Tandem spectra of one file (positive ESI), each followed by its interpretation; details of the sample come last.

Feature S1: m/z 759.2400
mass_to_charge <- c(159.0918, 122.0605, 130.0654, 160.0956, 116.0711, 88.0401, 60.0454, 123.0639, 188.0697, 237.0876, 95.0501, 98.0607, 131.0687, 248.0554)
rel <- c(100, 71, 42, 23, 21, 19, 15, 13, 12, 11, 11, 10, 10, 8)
Small ions: 159.0918 C10H11N2+, 130.0654 C9H8N+, 122.0605 C7H8NO+, 116.0711 C5H10NO2+, 98.0607 C5H8NO+, 95.0501 C6H7O+, 88.0401 C3H6NO2+, 60.0454 C2H6NO+. Possible markers: 159.0918 (tryptophan immonium), 130.0654 (indole methylene). Observed at 2988 s.

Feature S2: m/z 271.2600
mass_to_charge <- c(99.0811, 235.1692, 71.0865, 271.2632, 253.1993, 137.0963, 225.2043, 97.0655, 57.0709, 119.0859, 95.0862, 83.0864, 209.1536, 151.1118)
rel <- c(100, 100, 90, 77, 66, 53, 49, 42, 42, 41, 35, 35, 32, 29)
Small ions: 71.0865 C5H11+, 57.0709 C4H9+. Observed at 2970 s.

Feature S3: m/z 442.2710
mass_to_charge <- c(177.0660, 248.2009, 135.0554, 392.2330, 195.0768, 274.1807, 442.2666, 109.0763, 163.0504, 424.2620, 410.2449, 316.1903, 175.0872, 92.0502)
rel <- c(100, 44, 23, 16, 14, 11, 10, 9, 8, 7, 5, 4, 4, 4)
annotation <- c("C9H9N2O2+", "C16H26NO+", "C7H7N2O+", "C24H30N3O2+ (CH6O2 lost)", "C9H11N2O3+", "C17H24NO2+", "C25H36N3O4+ precursor", "C6H9N2+", "C8H7N2O2+", "C25H34N3O3+ (H2O lost)", "C24H32N3O3+ (CH4O lost)", "C19H26NO3+", NA, NA)
Likely formula C25H35N3O4 ([M+H]+, ion C25H36N3O4+). (p = 0.74). Observed at 2954 s.

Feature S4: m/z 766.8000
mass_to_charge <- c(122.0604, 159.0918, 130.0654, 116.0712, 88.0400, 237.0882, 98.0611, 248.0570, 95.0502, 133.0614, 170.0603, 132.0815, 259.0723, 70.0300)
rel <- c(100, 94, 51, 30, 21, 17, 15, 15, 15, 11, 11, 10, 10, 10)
Small ions: 159.0918 C10H11N2+, 132.0815 C9H10N+, 130.0654 C9H8N+, 116.0712 C5H10NO2+, 98.0611 C5H8NO+, 95.0502 C6H7O+, 88.0400 C3H6NO2+. Possible markers: 159.0918 (tryptophan immonium), 130.0654 (indole methylene). Observed at 3017 s.

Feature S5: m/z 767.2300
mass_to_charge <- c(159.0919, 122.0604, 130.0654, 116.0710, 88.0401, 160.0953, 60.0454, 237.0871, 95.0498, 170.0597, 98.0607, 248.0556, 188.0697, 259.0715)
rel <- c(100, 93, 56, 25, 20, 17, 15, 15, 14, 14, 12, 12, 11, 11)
Small ions: 159.0919 C10H11N2+, 130.0654 C9H8N+, 116.0710 C5H10NO2+, 98.0607 C5H8NO+, 95.0498 C6H7O+, 88.0401 C3H6NO2+, 60.0454 C2H6NO+. Possible markers: 159.0919 (tryptophan immonium), 130.0654 (indole methylene). Observed at 2988 s.

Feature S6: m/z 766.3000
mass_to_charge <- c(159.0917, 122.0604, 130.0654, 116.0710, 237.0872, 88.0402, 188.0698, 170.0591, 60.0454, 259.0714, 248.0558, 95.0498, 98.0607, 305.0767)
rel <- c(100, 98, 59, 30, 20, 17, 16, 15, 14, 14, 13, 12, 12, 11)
Small ions: 159.0917 C10H11N2+, 130.0654 C9H8N+, 116.0710 C5H10NO2+, 98.0607 C5H8NO+, 95.0498 C6H7O+, 88.0402 C3H6NO2+, 60.0454 C2H6NO+. Possible markers: 159.0917 (tryptophan immonium), 130.0654 (indole methylene). Observed at 3016 s.

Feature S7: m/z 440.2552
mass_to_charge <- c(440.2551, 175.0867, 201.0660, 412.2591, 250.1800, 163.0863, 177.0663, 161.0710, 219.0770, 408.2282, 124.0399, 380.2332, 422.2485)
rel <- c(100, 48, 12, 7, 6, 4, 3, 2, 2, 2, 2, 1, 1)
annotation <- c("C25H34N3O4+ precursor", "C10H11N2O+", "C11H9N2O2+", "C24H34N3O3+ (CO lost)", "C15H24NO2+", "C9H11N2O+", "C9H9N2O2+", "C9H9N2O+", "C11H11N2O3+", "C24H30N3O3+ (CH4O lost)", "C6H6NO2+", NA, NA)
Tentative composition C25H34N3O4+. A better scan would help confirm this. (p = 0.85). Observed at 2947 s.

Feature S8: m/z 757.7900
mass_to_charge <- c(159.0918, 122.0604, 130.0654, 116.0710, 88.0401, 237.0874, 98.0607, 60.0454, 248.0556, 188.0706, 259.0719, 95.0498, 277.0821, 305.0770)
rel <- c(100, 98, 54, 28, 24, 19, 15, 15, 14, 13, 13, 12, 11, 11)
Small ions: 159.0918 C10H11N2+, 130.0654 C9H8N+, 116.0710 C5H10NO2+, 98.0607 C5H8NO+, 95.0498 C6H7O+, 88.0401 C3H6NO2+, 60.0454 C2H6NO+. Possible markers: 159.0918 (tryptophan immonium), 130.0654 (indole methylene). Observed at 3018 s.

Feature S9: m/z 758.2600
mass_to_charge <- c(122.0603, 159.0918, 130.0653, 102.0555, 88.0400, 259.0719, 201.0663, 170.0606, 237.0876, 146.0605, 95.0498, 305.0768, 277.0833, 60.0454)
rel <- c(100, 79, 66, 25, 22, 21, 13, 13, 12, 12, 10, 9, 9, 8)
Small ions: 159.0918 C10H11N2+, 130.0653 C9H8N+, 102.0555 C4H8NO2+, 95.0498 C6H7O+, 88.0400 C3H6NO2+, 60.0454 C2H6NO+. Possible markers: 159.0918 (tryptophan immonium), 130.0653 (indole methylene). Tentative formulas, best first: C27H44N5O20+ (100% of fragment height). Observed at 2945 s.

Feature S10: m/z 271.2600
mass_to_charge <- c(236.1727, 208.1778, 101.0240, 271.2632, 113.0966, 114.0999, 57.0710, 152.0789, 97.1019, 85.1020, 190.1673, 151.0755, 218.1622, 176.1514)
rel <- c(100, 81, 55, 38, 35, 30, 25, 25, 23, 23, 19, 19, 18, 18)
Small ions: 57.0710 C4H9+. Observed at 3025 s.

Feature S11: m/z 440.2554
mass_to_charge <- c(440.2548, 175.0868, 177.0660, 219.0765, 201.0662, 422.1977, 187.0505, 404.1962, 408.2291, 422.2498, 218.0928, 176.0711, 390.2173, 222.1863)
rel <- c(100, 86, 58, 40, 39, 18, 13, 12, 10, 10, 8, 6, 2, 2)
annotation <- c("C25H34N3O4+ precursor", "C10H11N2O+", "C9H9N2O2+", "C11H11N2O3+", "C11H9N2O2+", NA, "C10H7N2O2+", NA, "C24H30N3O3+ (CH4O lost)", NA, "C11H12N3O2+", "C10H10NO2+", NA, NA)
Tentative composition C25H34N3O4+. (p = 0.82). Observed at 2999 s.

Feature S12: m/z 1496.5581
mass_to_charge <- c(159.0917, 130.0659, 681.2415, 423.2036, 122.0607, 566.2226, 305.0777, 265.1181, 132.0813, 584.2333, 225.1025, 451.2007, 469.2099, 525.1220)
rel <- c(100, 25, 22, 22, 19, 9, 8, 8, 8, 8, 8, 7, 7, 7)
Small ions: 159.0917 C10H11N2+, 132.0813 C9H10N+, 130.0659 C9H8N+, 122.0607 C7H8NO+. Possible markers: 159.0917 (tryptophan immonium), 130.0659 (indole methylene). Observed at 2985 s.

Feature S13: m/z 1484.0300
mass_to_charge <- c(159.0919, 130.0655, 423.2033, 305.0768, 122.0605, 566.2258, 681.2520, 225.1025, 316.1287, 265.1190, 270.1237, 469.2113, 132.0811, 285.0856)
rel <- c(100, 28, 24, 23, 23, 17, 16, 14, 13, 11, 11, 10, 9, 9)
Small ions: 159.0919 C10H11N2+, 132.0811 C9H10N+, 130.0655 C9H8N+, 122.0605 C7H8NO+. Possible markers: 159.0919 (tryptophan immonium), 130.0655 (indole methylene). Observed at 2948 s.

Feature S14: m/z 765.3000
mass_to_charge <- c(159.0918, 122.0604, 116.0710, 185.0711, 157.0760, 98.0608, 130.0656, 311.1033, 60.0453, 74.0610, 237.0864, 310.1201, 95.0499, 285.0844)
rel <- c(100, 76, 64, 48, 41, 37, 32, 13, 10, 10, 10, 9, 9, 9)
Small ions: 159.0918 C10H11N2+, 157.0760 C10H9N2+, 130.0656 C9H8N+, 116.0710 C5H10NO2+, 98.0608 C5H8NO+, 95.0499 C6H7O+, 74.0610 C3H8NO+, 60.0453 C2H6NO+. Possible markers: 159.0918 (tryptophan immonium), 130.0656 (indole methylene). Observed at 2980 s.

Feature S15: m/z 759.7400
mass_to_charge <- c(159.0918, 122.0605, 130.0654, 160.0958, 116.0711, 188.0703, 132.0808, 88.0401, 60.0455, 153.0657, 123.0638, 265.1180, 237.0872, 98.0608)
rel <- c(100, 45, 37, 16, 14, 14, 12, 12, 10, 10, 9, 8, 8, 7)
Small ions: 159.0918 C10H11N2+, 132.0808 C9H10N+, 130.0654 C9H8N+, 122.0605 C7H8NO+, 116.0711 C5H10NO2+, 98.0608 C5H8NO+, 88.0401 C3H6NO2+, 60.0455 C2H6NO+. Possible markers: 159.0918 (tryptophan immonium), 130.0654 (indole methylene). Tentative formulas, best first: C49H95N2O3+ (79% of fragment height). Observed at 2988 s.

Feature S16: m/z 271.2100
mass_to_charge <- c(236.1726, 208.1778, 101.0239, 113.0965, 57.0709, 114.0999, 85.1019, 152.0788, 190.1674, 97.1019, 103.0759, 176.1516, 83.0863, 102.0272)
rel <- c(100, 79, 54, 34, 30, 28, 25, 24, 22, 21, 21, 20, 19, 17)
Precursor loses H2O + NH3 to 236.1726. Small ions: 113.0965 C7H13O+, 97.1019 C7H13+, 85.1019 C6H13+, 83.0863 C6H11+, 57.0709 C4H9+. Observed at 3028 s.

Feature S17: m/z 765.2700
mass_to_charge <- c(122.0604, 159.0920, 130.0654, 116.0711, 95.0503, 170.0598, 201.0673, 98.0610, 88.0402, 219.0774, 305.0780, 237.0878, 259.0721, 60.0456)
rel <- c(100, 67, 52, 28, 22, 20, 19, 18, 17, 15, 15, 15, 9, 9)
Small ions: 159.0920 C10H11N2+, 130.0654 C9H8N+, 116.0711 C5H10NO2+, 98.0610 C5H8NO+, 95.0503 C6H7O+, 88.0402 C3H6NO2+. Possible markers: 159.0920 (tryptophan immonium), 130.0654 (indole methylene). Observed at 2993 s.

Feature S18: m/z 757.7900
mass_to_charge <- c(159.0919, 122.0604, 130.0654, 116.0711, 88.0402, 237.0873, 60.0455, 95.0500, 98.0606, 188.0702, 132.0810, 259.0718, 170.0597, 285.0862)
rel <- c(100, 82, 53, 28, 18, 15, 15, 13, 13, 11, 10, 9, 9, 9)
Small ions: 159.0919 C10H11N2+, 132.0810 C9H10N+, 130.0654 C9H8N+, 116.0711 C5H10NO2+, 98.0606 C5H8NO+, 95.0500 C6H7O+, 88.0402 C3H6NO2+, 60.0455 C2H6NO+. Possible markers: 159.0919 (tryptophan immonium), 130.0654 (indole methylene). Observed at 2985 s.

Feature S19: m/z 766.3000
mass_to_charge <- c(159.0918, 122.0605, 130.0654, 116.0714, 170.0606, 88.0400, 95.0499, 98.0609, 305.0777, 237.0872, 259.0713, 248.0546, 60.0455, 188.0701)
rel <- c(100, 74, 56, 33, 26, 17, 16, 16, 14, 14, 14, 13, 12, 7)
Small ions: 159.0918 C10H11N2+, 130.0654 C9H8N+, 122.0605 C7H8NO+, 116.0714 C5H10NO2+, 98.0609 C5H8NO+, 95.0499 C6H7O+, 88.0400 C3H6NO2+, 60.0455 C2H6NO+. Possible markers: 159.0918 (tryptophan immonium), 130.0654 (indole methylene). Observed at 2981 s.

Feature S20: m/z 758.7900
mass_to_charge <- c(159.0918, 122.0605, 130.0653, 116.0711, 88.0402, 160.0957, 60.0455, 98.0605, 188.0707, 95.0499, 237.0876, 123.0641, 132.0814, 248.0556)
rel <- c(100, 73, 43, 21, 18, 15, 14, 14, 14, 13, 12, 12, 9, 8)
Small ions: 159.0918 C10H11N2+, 132.0814 C9H10N+, 130.0653 C9H8N+, 116.0711 C5H10NO2+, 98.0605 C5H8NO+, 95.0499 C6H7O+, 88.0402 C3H6NO2+, 60.0455 C2H6NO+. Possible markers: 159.0918 (tryptophan immonium), 130.0653 (indole methylene). Observed at 2984 s.

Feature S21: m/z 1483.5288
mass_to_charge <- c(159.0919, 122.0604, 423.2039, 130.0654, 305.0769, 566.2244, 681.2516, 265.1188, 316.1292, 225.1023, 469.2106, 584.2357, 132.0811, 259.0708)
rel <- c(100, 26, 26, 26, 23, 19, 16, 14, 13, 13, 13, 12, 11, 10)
annotation <- c("C10H11N2+", "C7H8NO+", NA, "C9H8N+", "C14H13N2O6+", NA, NA, NA, NA, "C14H13N2O+", NA, NA, "C9H10N+", NA)
Tentatively CCCC1OC1C(=O)NC(CO)C(=O)NC1C(=O)NC(Cc2c[nH]c3ccccc23)C(=O)NC(CC(=O)O)C(=O)NC(CC(=O)O)C(=O)NC(c2ccc(O)cc2)C(=O)NC(CC(=O)O)C(=O)NCC(=O)NC(C(O)C(N)=O)C(=O)NC(CCC(=O)O)C(=O)NC(Cc2c[nH]c3ccccc23)C(=O)OC1C or a related isomer (C66H78N14O26, [M+H]+). Likely class: Peptidomimetics. (p = 0.52). Observed at 2948 s.
Candidates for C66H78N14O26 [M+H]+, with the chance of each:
- CCCC1OC1C(=O)NC(CO)C(=O)NC1C(=O)NC(Cc2c[nH]c3ccccc23)C(=O)NC(CC(=O)O)C(=O)NC(CC(=O)O)C(=O)NC(c2ccc(O)cc2)C(=O)NC(CC(=O)O)C(=O)NCC(=O)NC(C(O)C(N)=O)C(=O)NC(CCC(=O)O)C(=O)NC(Cc2c[nH]c3ccccc23)C(=O)OC1C (0.24)
- other (0.76)

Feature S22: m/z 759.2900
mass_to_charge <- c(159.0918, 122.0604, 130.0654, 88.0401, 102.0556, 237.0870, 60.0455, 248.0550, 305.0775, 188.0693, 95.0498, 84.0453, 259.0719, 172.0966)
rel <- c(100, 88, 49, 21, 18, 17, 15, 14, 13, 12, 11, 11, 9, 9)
Small ions: 159.0918 C10H11N2+, 130.0654 C9H8N+, 102.0556 C4H8NO2+, 95.0498 C6H7O+, 88.0401 C3H6NO2+, 84.0453 C4H6NO+, 60.0455 C2H6NO+. Possible markers: 159.0918 (tryptophan immonium), 130.0654 (indole methylene). Observed at 2945 s.

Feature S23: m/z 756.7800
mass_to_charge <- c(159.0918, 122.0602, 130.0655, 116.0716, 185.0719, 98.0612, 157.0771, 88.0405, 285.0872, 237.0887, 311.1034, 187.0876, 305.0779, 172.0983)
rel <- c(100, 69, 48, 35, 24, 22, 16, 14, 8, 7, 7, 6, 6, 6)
Small ions: 159.0918 C10H11N2+, 130.0655 C9H8N+, 116.0716 C5H10NO2+, 98.0612 C5H8NO+. Possible markers: 159.0918 (tryptophan immonium), 130.0655 (indole methylene). Observed at 2983 s.

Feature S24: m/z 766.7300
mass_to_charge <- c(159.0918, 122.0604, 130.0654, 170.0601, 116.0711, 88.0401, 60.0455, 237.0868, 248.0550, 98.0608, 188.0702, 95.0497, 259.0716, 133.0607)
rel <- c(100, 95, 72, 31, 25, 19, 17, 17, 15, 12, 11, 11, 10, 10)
Small ions: 159.0918 C10H11N2+, 130.0654 C9H8N+, 116.0711 C5H10NO2+, 98.0608 C5H8NO+, 95.0497 C6H7O+, 88.0401 C3H6NO2+, 60.0455 C2H6NO+. Possible markers: 159.0918 (tryptophan immonium), 130.0654 (indole methylene). Observed at 2986 s.

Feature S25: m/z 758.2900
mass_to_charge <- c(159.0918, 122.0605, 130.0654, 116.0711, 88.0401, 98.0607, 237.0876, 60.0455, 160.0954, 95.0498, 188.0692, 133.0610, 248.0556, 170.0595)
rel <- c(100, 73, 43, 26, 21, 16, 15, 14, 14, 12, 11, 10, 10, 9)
Small ions: 159.0918 C10H11N2+, 130.0654 C9H8N+, 116.0711 C5H10NO2+, 98.0607 C5H8NO+, 95.0498 C6H7O+, 88.0401 C3H6NO2+. Possible markers: 159.0918 (tryptophan immonium), 130.0654 (indole methylene). Tentative formulas, best first: C28H49N5O17P+ (95% of fragment height). Observed at 2982 s.

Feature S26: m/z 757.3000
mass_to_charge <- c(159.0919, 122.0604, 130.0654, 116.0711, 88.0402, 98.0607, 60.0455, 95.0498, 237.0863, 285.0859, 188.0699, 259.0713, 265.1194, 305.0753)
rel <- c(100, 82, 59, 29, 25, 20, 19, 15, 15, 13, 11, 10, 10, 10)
Small ions: 159.0919 C10H11N2+, 130.0654 C9H8N+, 116.0711 C5H10NO2+, 98.0607 C5H8NO+, 95.0498 C6H7O+, 88.0402 C3H6NO2+, 60.0455 C2H6NO+. Possible markers: 159.0919 (tryptophan immonium), 130.0654 (indole methylene). Observed at 2987 s.

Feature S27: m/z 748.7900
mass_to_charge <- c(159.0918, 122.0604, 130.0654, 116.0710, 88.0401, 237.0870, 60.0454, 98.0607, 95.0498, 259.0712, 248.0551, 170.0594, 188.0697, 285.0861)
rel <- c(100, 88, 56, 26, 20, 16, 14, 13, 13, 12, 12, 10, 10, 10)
Small ions: 159.0918 C10H11N2+, 130.0654 C9H8N+, 116.0710 C5H10NO2+, 98.0607 C5H8NO+, 95.0498 C6H7O+, 88.0401 C3H6NO2+, 60.0454 C2H6NO+. Possible markers: 159.0918 (tryptophan immonium), 130.0654 (indole methylene). Observed at 2990 s.

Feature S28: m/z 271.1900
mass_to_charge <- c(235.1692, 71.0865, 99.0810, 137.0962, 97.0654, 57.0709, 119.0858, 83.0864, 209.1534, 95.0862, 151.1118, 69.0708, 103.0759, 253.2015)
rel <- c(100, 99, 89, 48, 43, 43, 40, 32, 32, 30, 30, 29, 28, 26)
annotation <- c("C15H23O2+ (2 H2O lost)", "C5H11+", "C6H11O+", "C9H13O+", "C6H9O+", "C4H9+", "C9H11+", "C6H11+", "C13H21O2+ (C2H6O2 lost)", "C7H11+", "C10H15O+", "C5H9+", "C5H11O2+", NA)
Tentative composition C15H27O4+. Another ion of the same compound would help confirm this. (p = 0.62). Observed at 2974 s.

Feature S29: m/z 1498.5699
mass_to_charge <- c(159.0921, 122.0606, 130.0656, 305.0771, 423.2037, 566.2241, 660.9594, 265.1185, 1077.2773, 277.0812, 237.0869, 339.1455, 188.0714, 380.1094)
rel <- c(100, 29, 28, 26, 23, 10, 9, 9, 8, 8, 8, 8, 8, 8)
Small ions: 159.0921 C10H11N2+, 130.0656 C9H8N+, 122.0606 C7H8NO+. Possible markers: 159.0921 (tryptophan immonium), 130.0656 (indole methylene). Observed at 3014 s.

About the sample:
Source: Streptomyces coelicolor
Acquired on: Diones UltiMate 3000
Preparation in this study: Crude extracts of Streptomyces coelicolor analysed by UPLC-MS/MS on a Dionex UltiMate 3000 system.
Dataset: Streptomyces data August 2019
Accession: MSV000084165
